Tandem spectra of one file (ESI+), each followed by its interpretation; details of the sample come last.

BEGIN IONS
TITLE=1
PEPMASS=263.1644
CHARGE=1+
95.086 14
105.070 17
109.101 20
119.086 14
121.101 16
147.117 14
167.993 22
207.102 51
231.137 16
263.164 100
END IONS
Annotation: Fragments with one fitting formula: 121.101 C9H13+, 119.086 C9H11+, 109.101 C8H13+, 105.070 C8H9+, 95.086 C7H11+. Retention 599 s.

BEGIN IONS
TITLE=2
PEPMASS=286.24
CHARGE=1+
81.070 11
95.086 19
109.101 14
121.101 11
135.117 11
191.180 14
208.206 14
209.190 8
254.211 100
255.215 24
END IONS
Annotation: Fragments with one fitting formula: 81.070 C6H9+. Retention 600 s.

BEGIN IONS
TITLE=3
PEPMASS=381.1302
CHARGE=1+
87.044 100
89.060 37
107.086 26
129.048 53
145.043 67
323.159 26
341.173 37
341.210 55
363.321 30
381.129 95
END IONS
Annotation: Fragments with one fitting formula: 107.086 C8H11+, 89.060 C4H9O2+, 87.044 C4H7O2+. Commonly read as 89.060 (polyethylene glycol unit), though other structures fit. Retention 598 s.

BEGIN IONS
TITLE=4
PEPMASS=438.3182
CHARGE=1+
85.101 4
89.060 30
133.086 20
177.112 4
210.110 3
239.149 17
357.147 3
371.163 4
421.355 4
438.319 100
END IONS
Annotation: Fragments with one fitting formula: 89.060 C4H9O2+, 85.101 C6H13+. Commonly read as 89.060 (polyethylene glycol unit), though other structures fit. Retention 663 s.

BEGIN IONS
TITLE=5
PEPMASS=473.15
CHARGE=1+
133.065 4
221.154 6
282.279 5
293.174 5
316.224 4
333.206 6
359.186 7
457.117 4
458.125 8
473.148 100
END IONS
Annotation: Unassigned. Retention 616 s.

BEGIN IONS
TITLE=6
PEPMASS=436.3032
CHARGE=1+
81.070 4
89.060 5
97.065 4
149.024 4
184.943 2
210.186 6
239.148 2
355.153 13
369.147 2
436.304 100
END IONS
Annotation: Fragments with one fitting formula: 89.060 C4H9O2+, 81.070 C6H9+. Commonly read as 89.060 (polyethylene glycol unit), though other structures fit. Retention 646 s.

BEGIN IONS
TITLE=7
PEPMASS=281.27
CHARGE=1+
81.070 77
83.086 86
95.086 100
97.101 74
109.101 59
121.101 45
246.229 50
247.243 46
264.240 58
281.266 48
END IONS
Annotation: Fragments with one fitting formula: 81.070 C6H9+. Retention 664 s.

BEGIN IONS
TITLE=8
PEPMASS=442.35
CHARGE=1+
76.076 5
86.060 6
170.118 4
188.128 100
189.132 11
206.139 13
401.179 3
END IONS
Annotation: Fragments with one fitting formula: 86.060 C4H8NO+. Retention 669 s.

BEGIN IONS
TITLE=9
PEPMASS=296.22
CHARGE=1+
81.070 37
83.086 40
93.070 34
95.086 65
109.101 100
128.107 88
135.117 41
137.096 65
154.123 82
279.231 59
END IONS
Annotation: Fragments with one fitting formula: 95.086 C7H11+, 93.070 C7H9+, 83.086 C6H11+, 81.070 C6H9+. Retention 593 s.

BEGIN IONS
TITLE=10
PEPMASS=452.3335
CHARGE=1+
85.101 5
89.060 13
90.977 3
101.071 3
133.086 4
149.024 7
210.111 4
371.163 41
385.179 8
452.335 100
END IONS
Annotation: Fragments with one fitting formula: 101.071 C4H9N2O+, 89.060 C4H9O2+, 85.101 C6H13+. Commonly read as 89.060 (polyethylene glycol unit), though other structures fit. Retention 672 s.

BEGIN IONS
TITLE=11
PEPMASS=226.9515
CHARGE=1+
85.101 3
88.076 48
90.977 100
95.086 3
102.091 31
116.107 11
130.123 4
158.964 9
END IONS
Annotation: Likely salt cluster ion: C3HO4F3Na3+. A better scan would help confirm this. Retention 641 s.

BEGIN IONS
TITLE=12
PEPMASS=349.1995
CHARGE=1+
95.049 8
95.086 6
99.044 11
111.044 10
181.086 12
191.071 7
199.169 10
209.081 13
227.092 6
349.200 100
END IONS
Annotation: Fragments with one fitting formula: 95.086 C7H11+. Retention 603 s.

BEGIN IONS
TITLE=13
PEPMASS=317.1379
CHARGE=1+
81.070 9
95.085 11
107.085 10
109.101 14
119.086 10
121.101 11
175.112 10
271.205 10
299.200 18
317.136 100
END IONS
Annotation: Fragments with one fitting formula: 121.101 C9H13+, 119.086 C9H11+, 109.101 C8H13+, 107.085 C8H11+, 95.085 C7H11+. Retention 594 s.

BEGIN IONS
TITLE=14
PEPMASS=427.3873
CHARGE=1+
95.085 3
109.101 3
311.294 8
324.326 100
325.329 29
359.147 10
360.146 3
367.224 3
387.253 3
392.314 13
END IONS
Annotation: Unknown. Retention 638 s.

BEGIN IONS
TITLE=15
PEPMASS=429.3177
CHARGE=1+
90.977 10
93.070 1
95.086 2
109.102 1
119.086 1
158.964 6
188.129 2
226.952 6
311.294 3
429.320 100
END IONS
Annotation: Fragments with one fitting formula: 119.086 C9H11+, 109.102 C8H13+, 95.086 C7H11+, 93.070 C7H9+. Retention 655 s.

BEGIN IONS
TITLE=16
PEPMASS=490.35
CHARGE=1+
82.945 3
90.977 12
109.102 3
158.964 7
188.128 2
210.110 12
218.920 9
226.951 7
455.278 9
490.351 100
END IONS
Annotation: Fragments with one fitting formula: 109.102 C8H13+. Retention 668 s.

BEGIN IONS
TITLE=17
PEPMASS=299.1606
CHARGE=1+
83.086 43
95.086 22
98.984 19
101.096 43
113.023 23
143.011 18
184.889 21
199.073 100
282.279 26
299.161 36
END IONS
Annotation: Fragments with one fitting formula: 113.023 C5H5O3+, 95.086 C7H11+, 83.086 C6H11+. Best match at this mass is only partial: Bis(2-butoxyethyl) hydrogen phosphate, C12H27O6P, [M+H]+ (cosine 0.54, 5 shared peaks). Retention 625 s.

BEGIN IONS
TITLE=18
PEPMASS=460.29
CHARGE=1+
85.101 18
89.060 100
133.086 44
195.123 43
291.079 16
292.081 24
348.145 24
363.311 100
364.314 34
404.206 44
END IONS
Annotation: Fragments with one fitting formula: 89.060 C4H9O2+, 85.101 C6H13+. Commonly read as 89.060 (polyethylene glycol unit), though other structures fit. Retention 680 s.

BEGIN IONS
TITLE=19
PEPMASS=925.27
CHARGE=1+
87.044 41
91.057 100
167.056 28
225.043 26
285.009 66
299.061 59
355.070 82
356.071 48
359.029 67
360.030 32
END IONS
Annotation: Likely siloxane background ion. Retention 671 s.

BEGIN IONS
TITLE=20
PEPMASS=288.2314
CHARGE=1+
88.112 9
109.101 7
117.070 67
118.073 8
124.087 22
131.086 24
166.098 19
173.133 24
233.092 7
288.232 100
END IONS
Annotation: Fragments with one fitting formula: 173.133 C13H17+, 131.086 C10H11+, 117.070 C9H9+, 109.101 C8H13+, 88.112 C5H14N+. Retention 610 s.

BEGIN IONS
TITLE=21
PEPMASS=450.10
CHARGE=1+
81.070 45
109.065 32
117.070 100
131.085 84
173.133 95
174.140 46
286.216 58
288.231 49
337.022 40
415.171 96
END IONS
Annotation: Fragments with one fitting formula: 173.133 C13H17+, 131.085 C10H11+, 117.070 C9H9+, 81.070 C6H9+. Retention 604 s.

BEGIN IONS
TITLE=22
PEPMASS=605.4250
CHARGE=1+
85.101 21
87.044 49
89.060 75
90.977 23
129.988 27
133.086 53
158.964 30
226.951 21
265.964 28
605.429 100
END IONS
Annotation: Fragments with one fitting formula: 89.060 C4H9O2+, 87.044 C4H7O2+, 85.101 C6H13+. Commonly read as 89.060 (polyethylene glycol unit), though other structures fit. Retention 651 s.

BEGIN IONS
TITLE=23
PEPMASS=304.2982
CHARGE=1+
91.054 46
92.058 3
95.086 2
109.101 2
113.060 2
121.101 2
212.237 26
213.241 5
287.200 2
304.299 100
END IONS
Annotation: Fragments with one fitting formula: 91.054 C7H7+. Commonly read as 91.054 (benzyl or tropylium), though other structures fit. Retention 607 s.

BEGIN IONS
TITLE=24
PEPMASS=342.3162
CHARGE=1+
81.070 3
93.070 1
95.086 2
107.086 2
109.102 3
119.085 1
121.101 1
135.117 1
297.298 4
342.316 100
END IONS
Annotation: Fragments with one fitting formula: 135.117 C10H15+, 109.102 C8H13+, 107.086 C8H11+, 95.086 C7H11+, 81.070 C6H9+. Retention 623 s.

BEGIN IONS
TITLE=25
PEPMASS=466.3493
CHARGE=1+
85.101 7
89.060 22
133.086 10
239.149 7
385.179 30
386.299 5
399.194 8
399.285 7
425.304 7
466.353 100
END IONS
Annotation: Fragments with one fitting formula: 89.060 C4H9O2+, 85.101 C6H13+. Commonly read as 89.060 (polyethylene glycol unit), though other structures fit. Retention 686 s.

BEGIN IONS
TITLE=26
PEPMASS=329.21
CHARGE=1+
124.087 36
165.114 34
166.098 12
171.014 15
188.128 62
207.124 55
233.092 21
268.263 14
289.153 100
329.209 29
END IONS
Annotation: No annotation. Retention 610 s.

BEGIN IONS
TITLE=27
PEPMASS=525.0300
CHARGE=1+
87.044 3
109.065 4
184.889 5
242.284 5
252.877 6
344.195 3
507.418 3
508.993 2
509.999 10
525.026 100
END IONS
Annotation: Fragments with one fitting formula: 109.065 C7H9O+, 87.044 C4H7O2+. Retention 610 s.

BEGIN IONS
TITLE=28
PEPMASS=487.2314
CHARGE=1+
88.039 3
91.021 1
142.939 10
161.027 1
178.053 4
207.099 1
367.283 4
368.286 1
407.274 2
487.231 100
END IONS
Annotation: Fragments with one fitting formula: 88.039 C3H6NO2+. Retention 680 s.

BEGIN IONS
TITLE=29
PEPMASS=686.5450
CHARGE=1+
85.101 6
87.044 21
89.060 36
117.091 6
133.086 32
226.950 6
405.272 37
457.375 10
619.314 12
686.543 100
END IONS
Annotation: Fragments with one fitting formula: 89.060 C4H9O2+, 87.044 C4H7O2+, 85.101 C6H13+. Commonly read as 89.060 (polyethylene glycol unit), though other structures fit. Retention 688 s.

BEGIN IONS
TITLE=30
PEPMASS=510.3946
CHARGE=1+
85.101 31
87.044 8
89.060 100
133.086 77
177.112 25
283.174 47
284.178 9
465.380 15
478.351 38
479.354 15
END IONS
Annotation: Fragments with one fitting formula: 89.060 C4H9O2+, 87.044 C4H7O2+, 85.101 C6H13+. Commonly read as 89.060 (polyethylene glycol unit), though other structures fit. Retention 667 s.

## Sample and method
Source given for the study: environmental samples
Acquired on: Q Exactive
Preparation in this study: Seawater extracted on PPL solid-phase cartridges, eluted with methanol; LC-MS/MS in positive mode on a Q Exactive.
This injection: material: seawater dissolved organic matter; extract: PPL solid-phase extraction; method: positive mode
Study: Marine DOM Hawaii K-Bay Survey
